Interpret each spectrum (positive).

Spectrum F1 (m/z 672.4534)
59.050  18 C3H7O+ | 87.044  100 C4H7O2+
89.060  6 C4H9O2+ | 227.201  13 C14H27O2+
Interpretation: Tentative composition C32H66NO13+. This spectrum alone may not be enough to confirm it. Confidence 0.58. It comes off at 318 s.

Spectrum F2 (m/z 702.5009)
89.060  20 C4H9O2+ | 133.086  11 C6H13O3+
227.201  100 C14H27O2+ | 228.204  5
Interpretation: Likely CCCCCCCCCCCC(=O)OCCOCCOCCOCCOCCOCCOCCOCCOCCOCCOCCO or a close isomer (C34H68O13, [M+NH4]+). Confidence 0.75. It comes off at 319 s.
Structure candidates for C34H68O13 [M+NH4]+, most likely first: CCCCCCCCCCCC(=O)OCCOCCOCCOCCOCCOCCOCCOCCOCCOCCOCCO 0.75 | not listed 0.25

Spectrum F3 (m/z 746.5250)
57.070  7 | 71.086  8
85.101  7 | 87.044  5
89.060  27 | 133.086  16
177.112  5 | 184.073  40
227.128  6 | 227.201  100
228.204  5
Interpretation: By mass alone: 89.060 C4H9O2+, 85.101 C6H13+, 71.086 C5H11+, 57.070 C4H9+. Possible markers: 89.060 (polyethylene glycol unit). Formula: undetermined. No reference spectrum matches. It comes off at 319 s.

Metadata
Organism: Homo sapiens
Acquired on: Q Exactive
Preparation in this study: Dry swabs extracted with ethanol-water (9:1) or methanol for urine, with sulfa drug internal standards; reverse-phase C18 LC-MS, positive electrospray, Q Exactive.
Sample metadata: material: anal region; method: C18 positive ESI, Q Exactive; extract: ethanol-water (9:1); clinical group: healthy
Project: Amerindians UrbanizationGradient
Tags: feces, urine, skin, urban
Repository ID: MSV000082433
